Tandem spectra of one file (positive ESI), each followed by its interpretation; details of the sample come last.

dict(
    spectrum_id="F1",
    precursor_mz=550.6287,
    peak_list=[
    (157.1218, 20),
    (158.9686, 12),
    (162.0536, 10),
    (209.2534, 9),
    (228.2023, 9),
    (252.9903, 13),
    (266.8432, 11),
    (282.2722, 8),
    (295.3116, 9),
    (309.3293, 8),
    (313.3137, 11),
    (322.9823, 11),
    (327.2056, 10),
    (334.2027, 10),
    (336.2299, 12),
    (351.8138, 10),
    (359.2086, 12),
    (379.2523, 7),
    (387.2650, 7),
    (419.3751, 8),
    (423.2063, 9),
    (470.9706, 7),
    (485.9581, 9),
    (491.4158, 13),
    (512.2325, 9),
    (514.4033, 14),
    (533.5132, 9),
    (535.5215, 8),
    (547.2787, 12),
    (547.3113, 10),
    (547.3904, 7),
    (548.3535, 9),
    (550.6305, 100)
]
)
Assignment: Ion formula probably C38H80N+. Much of the strong signal is not assigned to this ion. RT = 648 s

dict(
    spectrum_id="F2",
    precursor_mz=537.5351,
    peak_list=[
    (93.0671, 4, "C2H9N2O2+"),
    (127.1448, 5),
    (147.1156, 5, "C11H15+"),
    (247.0565, 5),
    (249.7791, 5),
    (254.2536, 4),
    (256.2705, 4),
    (264.7307, 5),
    (265.2772, 4),
    (281.2951, 20, "C18H37N2+"),
    (282.2804, 100, "C18H36NO+"),
    (283.2827, 26),
    (284.2896, 9),
    (284.8174, 4),
    (299.3041, 14, "C18H39N2O+"),
    (300.3136, 5),
    (307.2671, 4),
    (310.3236, 5),
    (336.7969, 7),
    (363.7899, 5),
    (535.3200, 5),
    (537.5323, 7, "precursor")
]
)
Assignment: Likely formula C34H68N2O2 ([M+H]+, ion C34H69N2O2+). Confidence 0.70. RT = 661 s.
Candidates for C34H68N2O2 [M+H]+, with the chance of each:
  31% N-[2-(hexadecanoylamino)ethyl]hexadecanamide, CCCCCCCCCCCCCCCC(=O)NCCNC(=O)CCCCCCCCCCCCCCC
  4% 2-hexyl-N-[2-(2-hexyldecanoylamino)ethyl]decanamide, CCCCCCCCC(CCCCCC)C(=O)NCCNC(=O)C(CCCCCC)CCCCCCCC
  65% other

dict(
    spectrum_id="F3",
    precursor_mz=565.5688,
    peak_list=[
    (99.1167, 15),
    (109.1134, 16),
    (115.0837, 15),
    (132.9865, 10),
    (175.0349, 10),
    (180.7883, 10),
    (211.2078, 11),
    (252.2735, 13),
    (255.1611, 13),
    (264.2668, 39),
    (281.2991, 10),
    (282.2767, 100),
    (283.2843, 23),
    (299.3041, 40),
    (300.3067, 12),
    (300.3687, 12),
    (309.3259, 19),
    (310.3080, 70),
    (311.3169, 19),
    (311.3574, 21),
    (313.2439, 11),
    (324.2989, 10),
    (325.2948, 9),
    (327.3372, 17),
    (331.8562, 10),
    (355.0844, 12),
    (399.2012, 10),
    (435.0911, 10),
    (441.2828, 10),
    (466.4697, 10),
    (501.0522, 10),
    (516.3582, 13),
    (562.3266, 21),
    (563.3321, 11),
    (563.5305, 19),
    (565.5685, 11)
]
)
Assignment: Ion formula probably C36H73N2O2+. A better scan would help confirm this. RT = 672 s

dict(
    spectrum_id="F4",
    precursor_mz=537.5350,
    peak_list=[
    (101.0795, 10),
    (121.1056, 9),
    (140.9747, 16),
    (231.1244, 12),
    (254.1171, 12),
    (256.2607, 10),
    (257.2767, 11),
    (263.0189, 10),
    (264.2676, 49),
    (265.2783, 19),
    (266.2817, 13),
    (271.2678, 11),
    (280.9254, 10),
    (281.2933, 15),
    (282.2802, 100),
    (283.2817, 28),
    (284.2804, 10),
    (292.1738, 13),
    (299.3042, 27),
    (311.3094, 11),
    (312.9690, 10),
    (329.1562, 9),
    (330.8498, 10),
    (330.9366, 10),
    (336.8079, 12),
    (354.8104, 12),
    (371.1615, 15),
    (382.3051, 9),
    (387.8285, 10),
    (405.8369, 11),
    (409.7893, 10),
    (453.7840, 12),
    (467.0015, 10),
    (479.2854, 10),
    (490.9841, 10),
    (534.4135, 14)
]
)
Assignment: Ion formula probably C34H69N2O2+. A better scan would help confirm this. RT = 692 s

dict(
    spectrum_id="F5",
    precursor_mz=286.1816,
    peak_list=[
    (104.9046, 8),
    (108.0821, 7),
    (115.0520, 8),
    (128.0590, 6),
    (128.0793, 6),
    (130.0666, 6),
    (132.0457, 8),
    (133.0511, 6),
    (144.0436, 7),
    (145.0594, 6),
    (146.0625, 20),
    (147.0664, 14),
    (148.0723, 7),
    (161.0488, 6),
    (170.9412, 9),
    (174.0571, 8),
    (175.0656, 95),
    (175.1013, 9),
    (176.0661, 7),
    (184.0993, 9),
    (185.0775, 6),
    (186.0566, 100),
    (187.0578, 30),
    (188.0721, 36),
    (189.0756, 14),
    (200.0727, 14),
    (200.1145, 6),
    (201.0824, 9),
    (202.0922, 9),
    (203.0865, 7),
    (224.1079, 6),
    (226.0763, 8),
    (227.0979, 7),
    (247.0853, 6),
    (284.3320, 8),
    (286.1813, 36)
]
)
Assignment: Probably not a sample metabolite as such: calcium adduct ion, CaC15H29NNa+. Confidence 0.79. RT = 732 s

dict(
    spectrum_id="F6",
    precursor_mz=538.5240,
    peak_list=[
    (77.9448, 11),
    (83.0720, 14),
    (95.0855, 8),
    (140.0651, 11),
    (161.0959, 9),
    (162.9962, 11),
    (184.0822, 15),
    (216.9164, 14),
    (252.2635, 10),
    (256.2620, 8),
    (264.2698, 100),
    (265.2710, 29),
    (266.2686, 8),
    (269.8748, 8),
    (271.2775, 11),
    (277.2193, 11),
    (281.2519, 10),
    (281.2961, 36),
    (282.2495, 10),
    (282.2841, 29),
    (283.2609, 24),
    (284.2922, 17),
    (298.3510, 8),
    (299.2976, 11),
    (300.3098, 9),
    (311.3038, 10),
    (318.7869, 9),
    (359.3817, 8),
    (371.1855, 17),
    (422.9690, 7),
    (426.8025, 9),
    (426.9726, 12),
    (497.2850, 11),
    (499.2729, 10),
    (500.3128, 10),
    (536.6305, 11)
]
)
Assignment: Ion formula probably C34H68NO3+. Much of the strong signal is not assigned to this ion. RT = 757 s

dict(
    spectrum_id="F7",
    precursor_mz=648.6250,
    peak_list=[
    (92.0742, 9),
    (96.0824, 11),
    (108.0422, 9),
    (177.1760, 6),
    (184.8914, 7),
    (191.1776, 6),
    (215.2273, 6),
    (216.9162, 8),
    (250.9138, 10),
    (252.2645, 8),
    (264.2691, 100, "C18H34N+"),
    (265.2698, 30),
    (266.2879, 10),
    (269.0294, 8),
    (277.2754, 7),
    (282.2779, 74, "C18H36NO+"),
    (293.8646, 5),
    (310.3192, 11),
    (331.3449, 6),
    (367.3806, 8),
    (369.0398, 7),
    (378.9539, 7),
    (386.9868, 7),
    (389.2033, 5),
    (497.9054, 7),
    (548.5298, 7),
    (591.3707, 6),
    (592.6185, 6),
    (624.9919, 8),
    (630.1210, 6),
    (630.6067, 6),
    (632.6306, 6),
    (632.7284, 7),
    (633.6588, 7),
    (646.5181, 6),
    (646.6238, 7)
]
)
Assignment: Probably Cer 42:2;O2, C42H81NO3, as [M+H]+. Confidence 0.74. RT = 758 s

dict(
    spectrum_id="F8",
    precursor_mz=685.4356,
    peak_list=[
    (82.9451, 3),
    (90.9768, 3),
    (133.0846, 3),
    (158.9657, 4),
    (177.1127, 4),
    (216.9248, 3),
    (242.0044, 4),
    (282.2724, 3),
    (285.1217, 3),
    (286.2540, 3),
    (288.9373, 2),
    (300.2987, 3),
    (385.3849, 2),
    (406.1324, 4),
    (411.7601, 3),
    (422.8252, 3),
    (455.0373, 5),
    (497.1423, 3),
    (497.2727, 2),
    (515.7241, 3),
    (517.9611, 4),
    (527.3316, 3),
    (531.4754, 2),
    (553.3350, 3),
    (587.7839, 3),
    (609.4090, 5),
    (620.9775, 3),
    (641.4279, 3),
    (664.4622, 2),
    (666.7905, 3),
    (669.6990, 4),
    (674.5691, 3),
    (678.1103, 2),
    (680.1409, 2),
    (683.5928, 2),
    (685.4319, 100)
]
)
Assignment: Composition C42H63NaO4P+; not identified further. This ion alone may not settle the call. RT = 773 s

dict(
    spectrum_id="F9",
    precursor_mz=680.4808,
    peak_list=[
    (106.9662, 11),
    (206.1646, 12),
    (213.0136, 13),
    (218.9232, 11),
    (235.2461, 14),
    (266.8524, 11),
    (282.2791, 12, "C18H36NO+"),
    (292.2948, 14),
    (293.2990, 12),
    (333.2434, 11),
    (352.9026, 15),
    (368.9899, 12),
    (439.1905, 11),
    (452.2852, 12),
    (464.1954, 12),
    (495.2644, 74, "C30H40O4P+ (loss of C12H27N)"),
    (496.2653, 14),
    (503.8754, 11),
    (548.9996, 14),
    (551.2864, 15),
    (551.3320, 48, "C34H48O4P+ (loss of C8H19N)"),
    (552.3307, 20),
    (553.3458, 22, "C34H50O4P+ (loss of C8H17N)"),
    (579.0025, 12),
    (580.9749, 11),
    (607.3865, 100, "C38H56O4P+ (loss of C4H11N)"),
    (608.3945, 30),
    (639.1594, 12),
    (663.4543, 33, "C42H64O4P+ (loss of NH3)"),
    (664.4536, 17, "C41H63NO4P+ (loss of CH4)"),
    (664.4659, 16),
    (665.4487, 11),
    (666.4518, 12),
    (677.3496, 10),
    (677.3984, 32),
    (678.4129, 29)
]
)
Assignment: [M+NH4]+ of C42H63O4P; best candidate, uncertain: Tris(2,4-di-tert-butylphenyl)phosphate, CC(C)(C)c1ccc(OP(=O)(Oc2ccc(C(C)(C)C)cc2C(C)(C)C)Oc2ccc(C(C)(C)C)cc2C(C)(C)C)c(C(C)(C)C)c1. Likely class: Organic phosphoric acids and derivatives. Confidence 0.63. RT = 775 s.
Candidates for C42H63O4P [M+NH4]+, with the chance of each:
  63% Tris(2,4-di-tert-butylphenyl)phosphate, CC(C)(C)c1ccc(OP(=O)(Oc2ccc(C(C)(C)C)cc2C(C)(C)C)Oc2ccc(C(C)(C)C)cc2C(C)(C)C)c(C(C)(C)C)c1
  37% other

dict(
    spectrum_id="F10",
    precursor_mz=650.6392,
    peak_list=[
    (87.0444, 5, "C4H7O2+"),
    (93.0705, 7, "C7H9+"),
    (109.0985, 6),
    (111.9048, 6),
    (146.9416, 6),
    (148.9265, 6),
    (160.0680, 5),
    (170.1873, 6),
    (174.8267, 6),
    (211.2015, 5),
    (247.2433, 5, "C18H31+"),
    (250.2533, 5, "C17H32N+"),
    (252.2658, 21),
    (253.2683, 6),
    (264.2686, 100, "C18H34N+"),
    (265.2754, 38),
    (266.2741, 6),
    (278.2826, 5, "C19H36N+"),
    (282.2360, 6),
    (282.2768, 24, "C18H36NO+"),
    (282.3095, 13),
    (283.2856, 10),
    (286.9710, 6),
    (335.1115, 6),
    (369.3110, 5),
    (370.3622, 6),
    (378.3737, 5, "C25H48NO+"),
    (391.3632, 5),
    (587.5387, 5),
    (612.0051, 5),
    (612.6790, 7),
    (616.6177, 5),
    (617.6043, 5),
    (632.6263, 5),
    (647.4246, 10),
    (648.4377, 10)
]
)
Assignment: Likely formula C42H83NO3 ([M+H]+, ion C42H84NO3+). Likely class: Sphingolipids. A better scan would help confirm this. Confidence 0.78. RT = 780 s

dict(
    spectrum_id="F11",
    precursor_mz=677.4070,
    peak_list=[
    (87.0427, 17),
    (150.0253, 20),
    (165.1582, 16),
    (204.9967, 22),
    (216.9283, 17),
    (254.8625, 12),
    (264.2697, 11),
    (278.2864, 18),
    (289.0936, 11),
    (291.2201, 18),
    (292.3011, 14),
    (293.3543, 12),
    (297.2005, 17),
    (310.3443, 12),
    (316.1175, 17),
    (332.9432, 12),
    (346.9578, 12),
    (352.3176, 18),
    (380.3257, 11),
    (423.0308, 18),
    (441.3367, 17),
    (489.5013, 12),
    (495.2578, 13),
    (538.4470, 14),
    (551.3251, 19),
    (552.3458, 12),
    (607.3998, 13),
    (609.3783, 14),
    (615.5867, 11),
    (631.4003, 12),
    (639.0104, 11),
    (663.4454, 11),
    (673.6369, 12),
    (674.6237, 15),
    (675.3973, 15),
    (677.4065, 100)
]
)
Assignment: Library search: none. No confident formula. Mass differences fit CH2O2 to 631.4003. By mass alone: 87.0427 C4H7O2+. RT = 782 s

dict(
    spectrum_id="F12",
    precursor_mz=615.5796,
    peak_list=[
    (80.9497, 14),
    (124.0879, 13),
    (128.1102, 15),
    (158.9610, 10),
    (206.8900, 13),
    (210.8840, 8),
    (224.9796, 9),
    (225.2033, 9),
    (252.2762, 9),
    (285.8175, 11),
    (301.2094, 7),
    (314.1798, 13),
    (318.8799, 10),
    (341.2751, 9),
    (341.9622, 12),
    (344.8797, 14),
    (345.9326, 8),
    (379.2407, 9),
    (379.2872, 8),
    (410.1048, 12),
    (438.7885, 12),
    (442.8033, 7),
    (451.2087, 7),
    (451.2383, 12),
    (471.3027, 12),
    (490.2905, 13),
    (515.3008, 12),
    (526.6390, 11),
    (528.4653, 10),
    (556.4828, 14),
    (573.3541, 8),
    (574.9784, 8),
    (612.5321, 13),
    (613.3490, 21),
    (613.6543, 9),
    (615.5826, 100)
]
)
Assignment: Ion formula probably C38H76N2NaO2+. This ion alone may not settle the call. Much of the strong signal is not assigned to this ion. RT = 790 s

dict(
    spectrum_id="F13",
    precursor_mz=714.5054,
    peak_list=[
    (81.0703, 6, "C6H9+"),
    (95.0862, 8, "C7H11+"),
    (97.1030, 6),
    (109.1011, 6, "C8H13+"),
    (120.9625, 5),
    (123.1196, 5),
    (137.1352, 5),
    (164.0076, 13),
    (165.0099, 5),
    (165.1682, 4),
    (184.0767, 12),
    (195.1089, 5),
    (231.1847, 4),
    (237.2176, 4),
    (239.2376, 13, "C16H31O+"),
    (254.8400, 4),
    (265.2547, 18, "C18H33O+"),
    (282.2795, 12, "C18H36NO+"),
    (312.2624, 5),
    (339.2848, 6),
    (384.7029, 5),
    (415.2330, 4),
    (481.2629, 5),
    (500.6107, 4),
    (571.4647, 8),
    (573.4854, 5, "C37H65O4+ (loss of C2H8NO4P)"),
    (575.5036, 25, "C37H67O4+ (loss of C2H6NO4P)"),
    (576.4985, 9, "C36H66NO4+ (loss of C3H7O4P)"),
    (577.5182, 100, "C37H69O4+ (loss of C2H4NO4P)"),
    (578.5186, 15),
    (581.7570, 5),
    (583.4603, 4),
    (672.4756, 7)
]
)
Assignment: Ion formula probably C39H73NO8P+. Likely class: Glycerophospholipids. Confidence 0.81. RT = 795 s

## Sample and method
Acquired on: maXis
Run type: blank
Dataset: CF Strains ASM Media
